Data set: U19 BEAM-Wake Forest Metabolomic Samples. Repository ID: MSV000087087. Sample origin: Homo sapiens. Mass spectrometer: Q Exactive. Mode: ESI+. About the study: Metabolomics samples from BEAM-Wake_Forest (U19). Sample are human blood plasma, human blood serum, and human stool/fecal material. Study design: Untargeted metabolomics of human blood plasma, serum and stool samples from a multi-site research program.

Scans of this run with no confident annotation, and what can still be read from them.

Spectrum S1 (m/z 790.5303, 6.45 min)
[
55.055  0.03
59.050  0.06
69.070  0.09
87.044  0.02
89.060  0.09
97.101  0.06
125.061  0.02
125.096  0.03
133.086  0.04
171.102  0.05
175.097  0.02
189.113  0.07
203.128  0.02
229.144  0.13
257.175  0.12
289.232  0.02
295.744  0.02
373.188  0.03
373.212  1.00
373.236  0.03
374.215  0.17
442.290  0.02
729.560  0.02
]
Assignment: Tentative composition C41H76NO13+. A better scan would help confirm this.

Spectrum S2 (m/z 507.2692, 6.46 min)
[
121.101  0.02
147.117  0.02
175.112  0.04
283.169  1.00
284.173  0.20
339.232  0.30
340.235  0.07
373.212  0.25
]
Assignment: Ranked ion formulas (unconfirmed): C27H40FN2O4S+ (100% of fragment height).

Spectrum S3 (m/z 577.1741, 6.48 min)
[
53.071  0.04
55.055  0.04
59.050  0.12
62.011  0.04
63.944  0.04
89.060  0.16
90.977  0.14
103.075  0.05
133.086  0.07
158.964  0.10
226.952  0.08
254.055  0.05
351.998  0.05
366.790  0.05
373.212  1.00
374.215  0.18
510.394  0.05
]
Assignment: Low-mass fragments fit 133.086 C6H13O3+, 103.075 C5H11O2+, 89.060 C4H9O2+, 59.050 C3H7O+.

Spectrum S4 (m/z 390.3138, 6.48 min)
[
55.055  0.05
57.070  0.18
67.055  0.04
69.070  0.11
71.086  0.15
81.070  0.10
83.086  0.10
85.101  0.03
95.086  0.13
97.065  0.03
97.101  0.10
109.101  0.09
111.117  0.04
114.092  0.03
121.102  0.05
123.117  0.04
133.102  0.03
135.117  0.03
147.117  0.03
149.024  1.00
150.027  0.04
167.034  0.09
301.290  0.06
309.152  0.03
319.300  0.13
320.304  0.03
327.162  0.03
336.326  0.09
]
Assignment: Low-mass fragments fit 121.102 C9H13+, 109.101 C8H13+, 97.101 C7H13+, 95.086 C7H11+, 83.086 C6H11+, 81.070 C6H9+, 71.086 C5H11+, 69.070 C5H9+, 57.070 C4H9+.

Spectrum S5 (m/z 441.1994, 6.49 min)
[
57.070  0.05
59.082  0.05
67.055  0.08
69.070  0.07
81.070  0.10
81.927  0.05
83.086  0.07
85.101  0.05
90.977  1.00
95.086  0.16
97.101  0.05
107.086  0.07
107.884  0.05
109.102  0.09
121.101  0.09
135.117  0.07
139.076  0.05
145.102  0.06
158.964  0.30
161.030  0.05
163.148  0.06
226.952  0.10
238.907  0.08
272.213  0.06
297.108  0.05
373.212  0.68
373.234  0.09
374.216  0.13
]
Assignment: Low-mass fragments fit 163.148 C12H19+, 145.102 C11H13+, 135.117 C10H15+, 121.101 C9H13+, 109.102 C8H13+, 107.086 C8H11+, 95.086 C7H11+, 83.086 C6H11+, 81.070 C6H9+, 69.070 C5H9+, 67.055 C5H7+, 57.070 C4H9+.

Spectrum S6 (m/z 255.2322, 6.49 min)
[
55.055  0.16 C4H7+
57.070  0.91 C4H9+ (C12H22O2 lost)
67.055  0.18 C5H7+ (C11H24O2 lost)
69.070  0.32 C5H9+ (C11H22O2 lost)
71.086  0.50 C5H11+ (C11H20O2 lost)
81.070  0.46 C6H9+ (C10H22O2 lost)
83.086  0.37 C6H11+ (C10H20O2 lost)
85.101  0.39 C6H13+ (C10H18O2 lost)
93.070  0.10 C7H9+ (C9H22O2 lost)
95.086  0.53 C7H11+ (C9H20O2 lost)
97.065  0.10 C6H9O+ (C10H22O lost)
97.101  0.25 C7H13+ (C9H18O2 lost)
109.101  0.30 C8H13+ (C8H18O2 lost)
113.964  0.15
115.964  0.15
121.102  0.11 C9H13+ (C7H18O2 lost)
135.117  0.12 C10H15+ (C6H16O2 lost)
149.133  0.11
157.975  0.25
158.983  0.10
159.970  0.12
164.985  0.35
166.985  0.19
167.086  0.62
188.001  0.85
190.001  1.00
191.997  0.33
219.211  0.10 C16H27+ (2 H2O lost)
]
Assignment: Ion formula C16H31O2+; adduct and structure open. A better scan would help confirm this. Estimated probability 0.98.

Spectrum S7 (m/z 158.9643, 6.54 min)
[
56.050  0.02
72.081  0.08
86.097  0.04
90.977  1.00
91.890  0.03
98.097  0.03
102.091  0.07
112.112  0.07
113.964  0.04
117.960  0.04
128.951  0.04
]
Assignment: Likely inorganic or metal-containing ion. A better scan would help confirm this. Estimated probability 0.78.

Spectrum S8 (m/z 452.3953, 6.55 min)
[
57.034  0.02
59.979  0.03
61.928  0.03
67.055  0.03
71.086  0.05 C5H11+
81.070  0.04
89.060  1.00
90.063  0.05
95.086  0.04
99.044  0.03
107.071  0.03
109.065  0.02
109.102  0.03
133.086  0.77
134.090  0.04
137.132  0.03
140.166  0.03
151.097  0.07 C6H15O4+
166.809  0.02
177.113  0.07
195.124  0.04
225.194  0.03
229.953  0.03
239.149  0.82 C10H23O6+
240.152  0.08
304.036  0.03
389.720  0.03
406.233  0.03
]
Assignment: Likely CCCCCCCCCCCCCCOCCOCCOCCOCCOCCO or a close isomer (C24H50O6, [M+NH4]+). Estimated probability 0.73.
Candidates for C24H50O6 [M+NH4]+, with the chance of each: CCCCCCCCCCCCCCOCCOCCOCCOCCOCCO, p=73%; something else, p=27%

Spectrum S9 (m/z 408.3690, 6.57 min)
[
57.070  0.02
89.060  0.89
90.063  0.03
107.070  0.07 C4H11O3+
133.086  0.46
134.090  0.03
151.097  0.07 C6H15O4+
177.113  0.07
195.123  1.00 C8H19O5+
196.127  0.09
]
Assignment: [M+NH4]+ of C22H46O5; a weak lead is 2-[2-[2-(2-tetradecoxyethoxy)ethoxy]ethoxy]ethanol, CCCCCCCCCCCCCCOCCOCCOCCOCCO or something close to it. Likely class: Organooxygen compounds. Estimated probability 0.64.
Candidates for C22H46O5 [M+NH4]+, with the chance of each: 2-[2-[2-(2-tetradecoxyethoxy)ethoxy]ethoxy]ethanol, CCCCCCCCCCCCCCOCCOCCOCCOCCO, p=64%; something else, p=36%

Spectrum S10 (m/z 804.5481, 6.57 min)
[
55.055  0.07 C4H7+
59.050  0.11 C3H7O+
67.055  0.08 C5H7+
69.070  0.41 C5H9+
81.070  0.05 C6H9+
83.086  0.09 C6H11+
89.060  0.13 C4H9O2+
93.070  0.06 C7H9+
97.101  0.40 C7H13+
107.086  0.14 C8H11+
109.101  0.06 C8H13+
125.096  0.62 C8H13O+
135.081  0.08 C9H11O+
143.107  0.06 C8H15O2+
153.091  0.22 C9H13O2+
171.102  0.36 C9H15O3+
189.113  0.69 C9H17O4+
190.116  0.06
221.154  0.18 C14H21O2+
239.164  0.18 C14H23O3+
257.175  1.00 C14H25O4+
258.179  0.16
343.248  0.38 C19H35O5+
344.252  0.09
427.269  0.29 C23H39O7+
428.274  0.06
513.344  0.18 C28H49O8+
514.348  0.08
]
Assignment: C42H78NO13+; most likely C42H74O13 as [M+NH4]+. No structure assigned. Estimated probability 0.78.

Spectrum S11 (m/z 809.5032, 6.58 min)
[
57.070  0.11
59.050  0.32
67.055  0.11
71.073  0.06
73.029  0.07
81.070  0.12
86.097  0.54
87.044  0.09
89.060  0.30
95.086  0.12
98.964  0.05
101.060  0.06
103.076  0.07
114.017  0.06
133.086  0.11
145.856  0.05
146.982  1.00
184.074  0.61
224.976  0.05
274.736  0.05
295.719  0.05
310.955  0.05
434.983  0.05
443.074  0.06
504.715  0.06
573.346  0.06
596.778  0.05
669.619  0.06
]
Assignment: Low-mass fragments fit 133.086 C6H13O3+, 103.076 C5H11O2+, 101.060 C5H9O2+, 95.086 C7H11+, 89.060 C4H9O2+, 87.044 C4H7O2+, 86.097 C5H12N+, 81.070 C6H9+, 73.029 C3H5O2+, 67.055 C5H7+, 59.050 C3H7O+, 57.070 C4H9+.

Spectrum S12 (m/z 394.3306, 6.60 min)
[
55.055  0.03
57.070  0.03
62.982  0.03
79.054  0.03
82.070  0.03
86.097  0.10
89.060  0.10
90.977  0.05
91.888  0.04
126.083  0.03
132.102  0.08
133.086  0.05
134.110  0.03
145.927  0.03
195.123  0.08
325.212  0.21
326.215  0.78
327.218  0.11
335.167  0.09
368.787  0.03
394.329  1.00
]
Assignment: Low-mass fragments fit 133.086 C6H13O3+, 132.102 C6H14NO2+, 89.060 C4H9O2+, 86.097 C5H12N+.

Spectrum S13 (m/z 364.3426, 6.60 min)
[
57.070  0.02
67.055  0.02
85.076  0.21
85.101  0.03
89.060  0.82
90.063  0.04
90.977  0.06
93.070  0.02
95.085  0.03
107.070  0.04 C4H11O3+
133.086  0.11
151.097  1.00 C6H15O4+
152.100  0.08
158.964  0.02
325.212  0.11
]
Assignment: [M+NH4]+ of C20H42O4; a weak lead is 2-[2-(2-tetradecoxyethoxy)ethoxy]ethanol, CCCCCCCCCCCCCCOCCOCCOCCO or something close to it. Estimated probability 0.57.
Candidates for C20H42O4 [M+NH4]+, with the chance of each: 2-[2-(2-tetradecoxyethoxy)ethoxy]ethanol, CCCCCCCCCCCCCCOCCOCCOCCO, p=57%; something else, p=43%

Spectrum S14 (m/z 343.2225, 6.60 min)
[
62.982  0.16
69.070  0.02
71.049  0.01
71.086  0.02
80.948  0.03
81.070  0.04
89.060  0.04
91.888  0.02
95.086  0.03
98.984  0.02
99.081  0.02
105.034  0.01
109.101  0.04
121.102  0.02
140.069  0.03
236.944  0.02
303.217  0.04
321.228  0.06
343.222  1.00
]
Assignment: Low-mass fragments fit 121.102 C9H13+, 109.101 C8H13+, 99.081 C6H11O+, 95.086 C7H11+, 89.060 C4H9O2+, 81.070 C6H9+, 71.086 C5H11+, 71.049 C4H7O+, 69.070 C5H9+.

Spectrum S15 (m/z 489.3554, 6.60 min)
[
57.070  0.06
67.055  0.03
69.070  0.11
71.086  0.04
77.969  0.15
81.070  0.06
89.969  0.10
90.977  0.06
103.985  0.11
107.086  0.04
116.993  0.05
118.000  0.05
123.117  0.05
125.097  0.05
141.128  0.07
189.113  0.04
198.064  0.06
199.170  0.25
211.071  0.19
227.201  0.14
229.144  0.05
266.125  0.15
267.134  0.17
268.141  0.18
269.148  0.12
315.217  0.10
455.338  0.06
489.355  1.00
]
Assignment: Tentative composition C28H50NaO5+. This ion alone may not settle the call.

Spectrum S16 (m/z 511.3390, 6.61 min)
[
55.055  0.09 C4H7+
57.070  0.11 C4H9+
62.982  0.13
67.055  0.13 C5H7+
69.070  0.24 C5H9+
71.086  0.09 C5H11+
81.070  0.19 C6H9+
83.086  0.12 C6H11+
90.977  0.32
91.887  0.09
95.086  0.24 C7H11+
97.101  0.19 C7H13+
107.086  0.12 C8H11+
109.102  0.14 C8H13+
119.086  0.10 C9H11+
125.096  0.15 C8H13O+
133.102  0.14 C10H13+
145.102  0.09 C11H13+
189.113  0.10 C9H17O4+
191.066  0.08
221.154  0.10 C14H21O2+
267.134  0.08
325.212  0.10
375.228  0.65
376.232  0.18
457.367  0.12
493.327  0.17
511.339  1.00 C30H48NaO5+ precursor
]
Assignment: Tentative composition C30H48NaO5+. This ion alone may not settle the call. Estimated probability 0.67.

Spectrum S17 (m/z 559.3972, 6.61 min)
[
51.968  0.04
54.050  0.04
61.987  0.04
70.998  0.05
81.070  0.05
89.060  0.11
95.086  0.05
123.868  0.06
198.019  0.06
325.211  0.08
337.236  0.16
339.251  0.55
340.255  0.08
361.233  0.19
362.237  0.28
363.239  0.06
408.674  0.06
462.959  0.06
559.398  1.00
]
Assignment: Low-mass fragments fit 95.086 C7H11+, 89.060 C4H9O2+, 81.070 C6H9+.

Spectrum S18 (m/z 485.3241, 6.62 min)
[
62.982  0.61
67.055  0.41 C5H7+
69.070  0.73 C5H9+
77.969  0.43
81.070  0.51 C6H9+
83.086  0.48 C6H11+
89.969  0.32
90.977  0.79
91.887  0.56
95.086  0.75 C7H11+
97.101  0.51 C7H13+
103.985  0.47
109.102  0.70 C8H13+
123.117  0.39 C9H15+
137.058  0.35 C6H10NaO2+
147.117  0.35 C11H15+
189.113  0.47 C9H17O4+
205.081  0.47
207.100  0.69 C10H16NaO3+
209.116  0.95 C10H18NaO3+
266.126  0.50
267.134  1.00
268.141  0.65
269.150  0.36
301.215  0.80 C18H30NaO2+ (C10H16O3 lost)
319.226  0.48 C18H32NaO3+ (C10H14O2 lost)
405.373  0.40
475.944  0.33
]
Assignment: Tentative composition C28H46NaO5+. Estimated probability 0.53.

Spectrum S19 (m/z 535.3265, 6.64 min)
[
59.050  0.04 C3H7O+
62.896  0.04
65.061  0.03
67.055  0.08 C5H7+
71.086  0.04 C5H11+
81.070  0.04 C6H9+
91.889  0.10
91.912  0.03
93.070  0.04 C7H9+
109.101  0.07 C8H13+
128.065  0.04
295.009  0.04
299.062  0.14
339.251  1.00 C18H36NaO4+ (C10H12O4 lost)
340.255  0.16
394.242  0.05
410.114  0.05
414.910  0.05
453.688  0.04
457.019  0.04
462.211  0.04
535.327  0.33 C28H48NaO8+ precursor
]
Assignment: Tentative composition C28H48NaO8+. This ion alone may not settle the call. Estimated probability 0.61.
